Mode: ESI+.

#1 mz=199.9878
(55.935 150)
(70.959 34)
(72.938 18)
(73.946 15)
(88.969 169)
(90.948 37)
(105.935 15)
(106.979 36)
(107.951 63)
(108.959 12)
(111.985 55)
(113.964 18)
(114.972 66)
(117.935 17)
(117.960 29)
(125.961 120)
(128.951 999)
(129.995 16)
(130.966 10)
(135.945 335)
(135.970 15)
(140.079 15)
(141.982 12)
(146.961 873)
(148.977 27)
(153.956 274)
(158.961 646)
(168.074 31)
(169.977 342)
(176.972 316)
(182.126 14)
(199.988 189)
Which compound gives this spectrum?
Reads as inorganic or metal-containing ion. Retention 349 s.

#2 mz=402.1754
(114.092 958)
(115.095 395)
(155.070 160) [C8H11O3+]
(173.096 174) [C12H13O+]
(203.106 154) [C13H15O2+ (loss of C5H13NO7)]
(205.086 173) [C12H13O3+ (loss of C6H15NO6)]
(219.101 169) [C13H15O3+ (loss of C5H13NO6)]
(229.086 171)
(242.175 534) [C13H24NO3+ (loss of C5H4O6)]
(243.179 999)
(247.097 168)
(261.112 180) [C15H17O4+ (loss of C3H11NO5)]
(265.107 152) [C14H17O5+ (loss of C4H11NO4)]
(275.092 258) [C15H15O5+ (loss of C3H13NO4)]
(279.123 221) [C15H19O5+ (loss of C3H9NO4)]
(289.107 217) [C16H17O5+ (loss of C2H11NO4)]
(293.102 258) [C15H17O6+ (loss of C3H11NO3)]
(307.117 398)
(311.113 164) [C15H19O7+ (loss of C3H9NO2)]
(321.133 240) [C17H21O6+ (loss of CH7NO3)]
(325.128 332) [C16H21O7+ (loss of C2H7NO2)]
(335.113 463) [C17H19O7+ (loss of CH9NO2)]
(335.148 186)
(339.108 173) [C16H19O8+ (loss of C2H9NO)]
(339.144 483) [C17H23O7+ (loss of CH5NO2)]
(349.128 215) [C18H21O7+ (loss of 2 H2O + NH3)]
(353.122 482)
(361.127 268)
(361.164 204)
(367.101 175)
(367.138 822) [C18H23O8+ (loss of H2O + NH3)]
(367.176 349)
(370.241 303)
(384.146 155)
(385.113 170)
(385.149 461)
Identity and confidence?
Composition C18H28NO9+; not identified further. Retention 348 s.

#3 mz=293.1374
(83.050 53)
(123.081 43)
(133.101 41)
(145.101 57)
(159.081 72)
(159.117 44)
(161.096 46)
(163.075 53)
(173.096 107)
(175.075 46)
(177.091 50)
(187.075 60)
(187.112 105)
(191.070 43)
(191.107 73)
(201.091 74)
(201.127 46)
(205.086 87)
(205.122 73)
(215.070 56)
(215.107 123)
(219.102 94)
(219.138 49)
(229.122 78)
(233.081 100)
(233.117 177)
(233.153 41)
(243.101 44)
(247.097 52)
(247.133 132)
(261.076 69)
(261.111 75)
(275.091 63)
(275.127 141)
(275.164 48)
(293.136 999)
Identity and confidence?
Mass differences fit H2O to 275.127, CH2O2 to 247.133, C2H4O2 to 233.117, CH2O2 + H2O to 229.122. Fragments with one fitting formula: 173.096 C12H13O+, 159.117 C12H15+, 145.101 C11H13+, 133.101 C10H13+, 123.081 C8H11O+, 83.050 C5H7O+. No formula scored well. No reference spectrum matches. Retention 364 s.

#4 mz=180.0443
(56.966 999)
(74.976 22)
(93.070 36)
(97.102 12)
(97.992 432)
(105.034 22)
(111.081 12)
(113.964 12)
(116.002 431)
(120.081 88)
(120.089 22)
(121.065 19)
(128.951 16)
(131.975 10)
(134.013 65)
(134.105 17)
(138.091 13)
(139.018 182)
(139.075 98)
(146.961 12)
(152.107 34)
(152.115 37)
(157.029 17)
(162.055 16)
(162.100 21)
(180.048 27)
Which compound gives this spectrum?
Likely calcium adduct ion: CaC6H10N3O+. Retention 353 s.

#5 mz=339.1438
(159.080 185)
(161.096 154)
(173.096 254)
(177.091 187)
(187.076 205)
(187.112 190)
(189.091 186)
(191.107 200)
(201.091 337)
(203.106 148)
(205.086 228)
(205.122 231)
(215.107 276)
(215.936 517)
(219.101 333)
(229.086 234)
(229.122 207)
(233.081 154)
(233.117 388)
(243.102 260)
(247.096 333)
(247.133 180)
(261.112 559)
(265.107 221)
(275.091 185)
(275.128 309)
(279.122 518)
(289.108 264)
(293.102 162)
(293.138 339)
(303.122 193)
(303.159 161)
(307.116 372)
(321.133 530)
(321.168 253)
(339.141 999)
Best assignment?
Mass differences fit H2O to 321.133, CH2O2 + H2O to 275.128, C6H10O5 to 177.091, C6H12O6 to 159.080. No formula scored well. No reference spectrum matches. Retention 350 s.

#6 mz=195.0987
(79.055 30) [C6H7+ (loss of C3H9NaO3)]
(81.070 45) [C6H9+ (loss of C3H7NaO3)]
(89.060 29) [C4H9O2+ (loss of C5H7NaO)]
(91.055 59) [C7H7+ (loss of C2H9NaO3)]
(93.070 80) [C7H9+ (loss of C2H7NaO3)]
(107.086 140) [C8H11+ (loss of CH5NaO3)]
(109.959 39)
(111.044 29) [C6H7O2+ (loss of C3H9NaO)]
(111.081 30) [C7H11O+ (loss of C2H5NaO2)]
(119.086 46) [C9H11+ (loss of H5NaO3)]
(121.065 65) [C8H9O+ (loss of CH7NaO2)]
(121.101 138) [C9H13+ (loss of H3NaO3)]
(123.081 33) [C8H11O+ (loss of CH5NaO2)]
(125.060 31) [C7H9O2+ (loss of C2H7NaO)]
(125.096 125) [C8H13O+ (loss of CH3NaO2)]
(131.086 179)
(133.101 30)
(135.044 41)
(135.081 216) [C9H11O+ (loss of H5NaO2)]
(135.117 103)
(137.060 29)
(137.096 46) [C9H13O+ (loss of H3NaO2)]
(138.066 69)
(139.112 32)
(149.023 114)
(149.096 179)
(149.133 49)
(153.091 178) [C9H13O2+ (loss of H3NaO)]
(153.127 30)
(159.117 41)
(163.075 82)
(167.107 153)
(177.055 28)
(177.091 103)
(177.127 98)
(195.100 999) [C9H16NaO3+ precursor]
What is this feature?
Likely formula C9H16O3 ([M+Na]+, ion C9H16NaO3+). This ion alone may not settle the call. Retention 351 s.

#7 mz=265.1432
(107.086 111) [C8H11+ (loss of C7H10O4)]
(111.044 94) [C6H7O2+ (loss of C9H14O2)]
(119.086 109) [C9H11+ (loss of C6H10O4)]
(131.086 124) [C10H11+ (loss of C5H10O4)]
(133.101 154) [C10H13+ (loss of C5H8O4)]
(135.081 111) [C9H11O+ (loss of C6H10O3)]
(145.065 103) [C10H9O+ (loss of C5H12O3)]
(145.101 157) [C11H13+ (loss of C4H8O4)]
(149.096 143) [C10H13O+ (loss of C5H8O3)]
(159.081 197) [C11H11O+ (loss of C4H10O3)]
(159.117 242) [C12H15+ (loss of C3H6O4)]
(161.096 188) [C11H13O+ (loss of C4H8O3)]
(163.075 246) [C10H11O2+ (loss of C5H10O2)]
(163.112 93) [C11H15O+ (loss of C4H6O3)]
(173.096 149) [C12H13O+ (loss of C3H8O3)]
(173.133 109) [C13H17+ (loss of C2H4O4)]
(177.091 267) [C11H13O2+ (loss of C4H8O2)]
(177.127 100) [C12H17O+ (loss of C3H4O3)]
(187.075 192) [C12H11O2+ (loss of C3H10O2)]
(187.112 245) [C13H15O+ (loss of C2H6O3)]
(189.091 144) [C12H13O2+ (loss of C3H8O2)]
(191.070 211) [C11H11O3+ (loss of C4H10O)]
(191.106 211) [C12H15O2+ (loss of C3H6O2)]
(201.127 155) [C14H17O+ (loss of CH2O2 + H2O)]
(205.086 447) [C12H13O3+ (loss of C3H8O)]
(205.122 469) [C13H17O2+ (loss of C2H4O2)]
(214.806 695)
(219.102 229) [C13H15O3+ (loss of C2H6O)]
(219.138 304) [C14H19O2+ (loss of CH2O2)]
(229.122 184) [C15H17O2+ (loss of 2 H2O)]
(233.081 248)
(233.117 383) [C14H17O3+ (loss of CH4O)]
(237.149 99) [C14H21O3+ (loss of CO)]
(247.096 172)
(247.133 627) [C15H19O3+ (loss of H2O)]
(265.143 999) [C15H21O4+ precursor]
Identity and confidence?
Composition C15H21O4+; not identified further. Retention 358 s.
Ranked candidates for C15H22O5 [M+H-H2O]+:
12% artemisinin, CC1CCC2C(C)C(=O)OC3OC4(C)CCC1C32OO4
88% not listed

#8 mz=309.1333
(145.101 118) [C11H13+ (loss of C5H8O6)]
(147.080 107) [C10H11O+ (loss of C6H10O5)]
(157.101 109) [C12H13+ (loss of C4H8O6)]
(159.117 129) [C12H15+ (loss of C4H6O6)]
(161.096 164) [C11H13O+ (loss of C5H8O5)]
(175.076 149) [C11H11O2+ (loss of C5H10O4)]
(175.112 182) [C12H15O+ (loss of C4H6O5)]
(177.091 111) [C11H13O2+ (loss of C5H8O4)]
(185.096 120) [C13H13O+ (loss of C3H8O5)]
(187.111 121) [C13H15O+ (loss of C3H6O5)]
(189.091 265) [C12H13O2+ (loss of C4H8O4)]
(203.070 126) [C12H11O3+ (loss of C4H10O3)]
(203.107 352) [C13H15O2+ (loss of C3H6O4)]
(205.122 117) [C13H17O2+ (loss of C3H4O4)]
(215.024 209)
(215.037 371)
(217.086 192) [C13H13O3+ (loss of C3H8O3)]
(217.122 226) [C14H17O2+ (loss of C2H4O4)]
(221.117 147) [C13H17O3+ (loss of C3H4O3)]
(231.102 387) [C14H15O3+ (loss of C2H6O3)]
(231.137 112)
(235.097 173) [C13H15O4+ (loss of C3H6O2)]
(245.069 923)
(245.117 247) [C15H17O3+ (loss of CH2O2 + H2O)]
(245.154 120)
(249.077 139) [C13H13O5+ (loss of C3H8O)]
(249.112 385) [C14H17O4+ (loss of C2H4O2)]
(259.096 166) [C15H15O4+ (loss of CH6O2)]
(263.079 288)
(263.128 331) [C15H19O4+ (loss of CH2O2)]
(268.086 285)
(273.112 133)
(277.106 279)
(291.122 369)
(291.159 225)
(309.132 999) [C16H21O6+ precursor]
Best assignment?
Composition C16H21O6+; not identified further. Retention 353 s.

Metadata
Study organism: Synechococcus and Environmental
Mass spectrometer: Q-Exactive HF
Study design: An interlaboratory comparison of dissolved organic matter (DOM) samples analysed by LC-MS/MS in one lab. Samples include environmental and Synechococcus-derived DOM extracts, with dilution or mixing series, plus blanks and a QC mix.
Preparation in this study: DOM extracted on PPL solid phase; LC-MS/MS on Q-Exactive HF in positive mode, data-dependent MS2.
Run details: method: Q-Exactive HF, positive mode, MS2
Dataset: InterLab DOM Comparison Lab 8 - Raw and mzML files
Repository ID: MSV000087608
